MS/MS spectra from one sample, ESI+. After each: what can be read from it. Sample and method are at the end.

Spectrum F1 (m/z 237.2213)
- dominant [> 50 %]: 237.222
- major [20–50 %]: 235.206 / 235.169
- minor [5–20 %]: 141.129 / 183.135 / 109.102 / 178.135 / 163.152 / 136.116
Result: C16H29O+; most likely C16H28O as [M+H]+. No structure assigned. Elutes at 598 s.

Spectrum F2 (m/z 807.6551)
- dominant [> 50 %]: 184.074 [C5H15NO4P+]
- major [20–50 %]: 807.653 [C44H92N2O8P+ precursor]
- minor [5–20 %]: 185.077 / 277.176 [C12H25N2O5+]
- trace [≤ 5 %]: 325.275 / 804.546 / 621.504 / 604.513 / 449.268 / 85.114
Result: Best ion formula, uncertain: C44H92N2O8P+. Estimated probability 0.68. Elutes at 598 s.

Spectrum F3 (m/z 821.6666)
- dominant [> 50 %]: 184.075
- minor [5–20 %]: 821.678 [C45H94N2O8P+ precursor] / 819.649 / 423.179 / 819.452 / 637.586 [C39H77N2O4+ (C6H17O4P lost)] / 191.067 [C6H11N2O5+] / 168.080 / 272.073 / 819.572
Result: C45H94N2O8P+; most likely C45H93N2O8P as [M+H]+. No structure assigned. This scan alone may not settle the call. Estimated probability 0.74. Elutes at 600 s.

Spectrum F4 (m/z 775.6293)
- dominant [> 50 %]: 184.074 [C5H15NO4P+]
- major [20–50 %]: 775.622
- minor [5–20 %]: 168.079 [C5H15NO3P+] / 773.584 / 185.080 / 592.573 / 381.292 / 591.568 / 200.124 / 171.121
Result: A weak lead: SM 38:1;O3, C43H87N2O7P, [M+H]+. Estimated probability 0.53. Elutes at 601 s.

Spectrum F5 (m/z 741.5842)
- dominant [> 50 %]: 184.074 [C5H15NO4P+]
- major [20–50 %]: 741.586 [C42H82N2O6P+ precursor]
- minor [5–20 %]: 385.233 / 169.082 / 181.047 / 185.075 / 603.531 / 600.543 / 381.300 / 497.322
Result: Best ion formula, uncertain: C42H82N2O6P+. This scan alone may not settle the call. Estimated probability 0.52. Elutes at 601 s.

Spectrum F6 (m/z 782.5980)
- dominant [> 50 %]: 184.074 [C5H15NO4P+]
- minor [5–20 %]: 782.596 / 604.525 / 125.001 [C2H6O4P+] / 502.287 / 780.570
- trace [≤ 5 %]: 752.560 [C43H79NO7P+ (C2H6 lost)] / 168.080 [C12H10N+] / 471.732 / 761.577
Result: Best ion formula, uncertain: C45H85NO7P+. Estimated probability 0.85. Elutes at 603 s.

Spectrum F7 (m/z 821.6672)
- dominant [> 50 %]: 184.074 [C5H15NO4P+]
- minor [5–20 %]: 168.079 [C5H15NO3P+] / 819.678 / 821.677 [C45H94N2O8P+ precursor]
- trace [≤ 5 %]: 818.435 / 545.286 / 423.182 / 819.014 / 411.177 / 542.324
Result: C45H94N2O8P+; most likely C45H93N2O8P as [M+H]+. No structure assigned. Likely class: Glycerophospholipids. This scan alone may not settle the call. Estimated probability 0.76. Elutes at 604 s.

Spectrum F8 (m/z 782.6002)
- dominant [> 50 %]: 184.073 [C5H15NO4P+]
- minor [5–20 %]: 782.595 / 361.273 [C23H37O3+] / 146.982 / 463.291 / 185.079 / 502.290 / 481.344 [C28H50O4P+] / 780.585 / 715.143
Result: Best ion formula, uncertain: C45H85NO7P+. Elutes at 608 s.

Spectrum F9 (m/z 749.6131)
- dominant [> 50 %]: 184.074 [C5H15NO4P+]
- major [20–50 %]: 747.520 / 168.079 [C5H15NO3P+] / 749.613 [C41H86N2O7P+ precursor]
- minor [5–20 %]: 563.545 / 265.251 [C18H33O+] / 746.575 / 747.441 / 746.494 / 326.276
Result: A weak lead: PC O-33:1, C41H82NO7P, [M+NH4]+. This scan alone may not settle the call. Estimated probability 0.64. Elutes at 611 s.

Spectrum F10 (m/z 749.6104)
- dominant [> 50 %]: 184.075
- major [20–50 %]: 563.538 [C37H71O3+ (C4H15N2O4P lost)] / 749.614 [C41H86N2O7P+ precursor]
- minor [5–20 %]: 168.078 [C5H15NO3P+] / 611.538 / 747.518 / 564.545 / 746.507 / 747.631 / 714.544
Result: A weak lead: PC O-33:1, C41H82NO7P, [M+NH4]+. This scan alone may not settle the call. Estimated probability 0.59. Elutes at 612 s.

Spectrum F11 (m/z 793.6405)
- dominant [> 50 %]: 184.074 [C5H15NO4P+]
- minor [5–20 %]: 793.645 [C43H90N2O8P+ precursor] / 791.636 / 185.076
Result: C43H90N2O8P+; most likely C43H86NO8P as [M+NH4]+. No structure assigned. Estimated probability 0.89. Elutes at 614 s.

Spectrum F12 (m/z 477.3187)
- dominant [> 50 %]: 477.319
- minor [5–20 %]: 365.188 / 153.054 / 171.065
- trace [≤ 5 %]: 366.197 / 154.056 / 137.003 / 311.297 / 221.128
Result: Best ion formula, uncertain: C26H46NaO6+. This scan alone may not settle the call. Elutes at 616 s.

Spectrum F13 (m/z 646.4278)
- dominant [> 50 %]: 646.428 [C35H61NNaO8+ precursor]
- major [20–50 %]: 586.405 [C33H57NNaO6+ (C2H4O2 lost)] / 333.163
- minor [5–20 %]: 644.414 / 234.151 [C14H20NO2+] / 280.153 / 474.286 [C25H41NNaO6+ (C10H20O2 lost)] / 644.592 / 643.458 / 121.014 [C3H5O5+]
Result: Best ion formula, uncertain: C35H61NNaO8+. This scan alone may not settle the call. Estimated probability 0.75. Elutes at 619 s.

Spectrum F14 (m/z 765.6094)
- dominant [> 50 %]: 184.075
- major [20–50 %]: 168.079 [C5H15NO3P+] / 765.614 [C41H86N2O8P+ precursor]
- minor [5–20 %]: 477.318 / 185.076 / 763.632 / 761.578 / 169.083 / 763.464
- trace [≤ 5 %]: 378.275 [C19H41NO4P+]
Result: A weak lead: PC 33:0, C41H82NO8P, [M+NH4]+. Estimated probability 0.66. Elutes at 620 s.

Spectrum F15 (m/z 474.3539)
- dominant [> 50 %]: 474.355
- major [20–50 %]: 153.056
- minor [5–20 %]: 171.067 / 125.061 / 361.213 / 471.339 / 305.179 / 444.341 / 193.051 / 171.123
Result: Best ion formula, uncertain: C29H48NO4+. This scan alone may not settle the call. Elutes at 623 s.

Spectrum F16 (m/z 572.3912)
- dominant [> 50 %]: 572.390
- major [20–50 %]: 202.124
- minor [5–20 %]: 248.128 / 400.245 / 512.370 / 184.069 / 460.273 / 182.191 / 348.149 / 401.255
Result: Mass differences fit C2H4O2 to 512.370. Elutes at 628 s.

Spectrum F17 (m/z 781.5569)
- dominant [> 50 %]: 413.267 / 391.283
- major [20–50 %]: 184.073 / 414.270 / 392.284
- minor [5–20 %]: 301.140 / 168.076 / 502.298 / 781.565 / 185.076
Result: Ion formula C44H79NO8P+; adduct and structure open. Likely class: Glycerophospholipids. What was isolated is the M+1 isotope of that ion. Estimated probability 0.96. Elutes at 630 s.

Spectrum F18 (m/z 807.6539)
- dominant [> 50 %]: 184.074 [C5H15NO4P+]
- major [20–50 %]: 807.658 [C44H92N2O8P+ precursor]
- minor [5–20 %]: 185.079 / 572.393 / 342.262 [C19H36NO4+] / 623.522 / 525.279 / 413.270 / 153.949 / 805.574
Result: Best ion formula, uncertain: C44H92N2O8P+. Estimated probability 0.55. Elutes at 632 s.

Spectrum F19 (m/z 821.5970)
- dominant [> 50 %]: 821.596 [C43H86N2O10P+ precursor] / 184.074 [C5H15NO4P+]
- minor [5–20 %]: 819.660 / 817.648 / 819.614 / 168.081 [C12H10N+] / 337.108 / 202.050 [C11H8NO3+] / 517.269 / 817.600
Result: A weak lead: PS 37:1, C43H82NO10P, [M+NH4]+. This scan alone may not settle the call. Estimated probability 0.70. Elutes at 633 s.

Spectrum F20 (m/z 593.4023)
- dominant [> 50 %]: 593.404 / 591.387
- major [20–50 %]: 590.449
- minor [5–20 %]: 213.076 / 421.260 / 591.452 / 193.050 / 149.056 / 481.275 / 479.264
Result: Best ion formula, uncertain: C32H58NaO8+. Elutes at 646 s.

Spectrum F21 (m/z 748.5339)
- dominant [> 50 %]: 748.532 [C43H75NO7P+ precursor]
- minor [5–20 %]: 184.074 [C5H15NO4P+] / 320.262 / 563.544 / 168.079 [C5H15NO3P+] / 744.582 / 163.112 [C11H15O+] / 745.576
- trace [≤ 5 %]: 361.272 [C23H37O3+] / 527.300
Result: Best ion formula, uncertain: C43H75NO7P+. Elutes at 646 s.

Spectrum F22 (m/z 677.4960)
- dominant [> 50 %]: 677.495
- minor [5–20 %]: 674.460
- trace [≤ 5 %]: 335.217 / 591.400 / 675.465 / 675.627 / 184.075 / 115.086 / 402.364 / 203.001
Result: By mass alone: 115.086 C5H11N2O+. Elutes at 649 s.

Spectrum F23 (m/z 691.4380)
- dominant [> 50 %]: 691.439 [C37H64NaO10+ precursor] / 251.093 [C13H15O5+]
- major [20–50 %]: 269.102 [C13H17O6+] / 205.088 [C12H13O3+] / 233.082 [C13H13O4+]
- minor [5–20 %]: 688.474 / 184.073 / 631.418 [C35H60NaO8+ (C2H4O2 lost)] / 519.291 [C27H44NaO8+ (C10H20O2 lost)] / 689.480
Result: Best ion formula, uncertain: C37H64NaO10+. Estimated probability 0.59. Elutes at 650 s.

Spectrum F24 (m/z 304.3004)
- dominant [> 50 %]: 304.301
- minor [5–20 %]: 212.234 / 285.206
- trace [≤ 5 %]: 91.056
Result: Ion formula C21H38N+; adduct and structure open. Elutes at 651 s.

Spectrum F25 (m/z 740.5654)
- dominant [> 50 %]: 722.555 [C42H76NO8+ (H2O lost)] / 560.504 [C36H66NO3+ (C6H12O6 lost)]
- major [20–50 %]: 257.228 [C19H29+] / 723.559 / 274.254 [C19H32N+] / 561.507 / 286.276 [C17H36NO2+]
- minor [5–20 %]: 275.243 / 542.501 / 562.505 [C32H68NO6+ (C10H10O3 lost)]
Result: C42H78NO9+; most likely C42H77NO9 as [M+H]+. No structure assigned. Likely class: Sphingolipids. Estimated probability 0.98. Elutes at 661 s.

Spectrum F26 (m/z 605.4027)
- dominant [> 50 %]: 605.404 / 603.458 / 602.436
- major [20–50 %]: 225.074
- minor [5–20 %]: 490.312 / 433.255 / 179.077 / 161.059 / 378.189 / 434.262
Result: Best ion formula, uncertain: C33H58NaO8+. This scan alone may not settle the call. Elutes at 662 s.

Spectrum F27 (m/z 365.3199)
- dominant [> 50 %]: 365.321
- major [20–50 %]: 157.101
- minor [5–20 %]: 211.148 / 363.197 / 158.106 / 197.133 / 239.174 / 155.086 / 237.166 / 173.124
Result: Ion formula C27H41+; adduct and structure open. Elutes at 675 s.

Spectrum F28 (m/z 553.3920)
- dominant [> 50 %]: 553.391 [C30H58NaO5S+ precursor]
- minor [5–20 %]: 313.181 [C15H30NaO3S+]
- trace [≤ 5 %]: 314.184 / 550.626 / 551.631 / 315.178 / 312.170 / 263.198 [C15H28NaO2+]
Result: C30H58NaO5S+; most likely C30H58O5S as [M+Na]+. No structure assigned. Estimated probability 0.70. Elutes at 689 s.
Chance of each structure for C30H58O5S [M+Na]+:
Didodecyl 3,3'-sulphinylbispropionate, CCCCCCCCCCCCOC(=O)CC[S+]([O-])CCC(=O)OCCCCCCCCCCCC (37%)
none of these (63%)

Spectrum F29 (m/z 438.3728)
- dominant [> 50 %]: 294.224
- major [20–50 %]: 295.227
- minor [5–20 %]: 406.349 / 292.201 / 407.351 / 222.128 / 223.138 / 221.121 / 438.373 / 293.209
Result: Ranked ion formulas (unconfirmed): C30H48NO+ (score 0.75, explains 49%). Top candidate: [M+H]+ of C30H47NO. Under C30H48NO+: fragments: 406.349 C29H44N+, 294.224 C21H28N+, 222.128 C16H16N+. Mass differences fit CH4O to 406.349. Elutes at 692 s.

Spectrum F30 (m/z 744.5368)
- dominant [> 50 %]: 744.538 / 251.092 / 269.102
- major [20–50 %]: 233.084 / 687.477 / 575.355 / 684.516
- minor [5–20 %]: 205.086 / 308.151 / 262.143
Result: Ranked ion formulas (unconfirmed): C44H74NO8+ (score 0.09, explains 96%). Mass differences fit C2H4O2 to 684.516. Elutes at 701 s.

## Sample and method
Organism or sample type: Tunicata
Instrument: Bruker Maxis qTOF
Preparation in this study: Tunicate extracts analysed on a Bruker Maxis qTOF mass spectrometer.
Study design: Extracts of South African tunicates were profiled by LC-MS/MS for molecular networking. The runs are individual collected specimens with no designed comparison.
Setting: South Africa marine collection
Material: tunicate extract
Method: Bruker Maxis qTOF
Study: South African Tunicate Collection
Tags: Tunicates
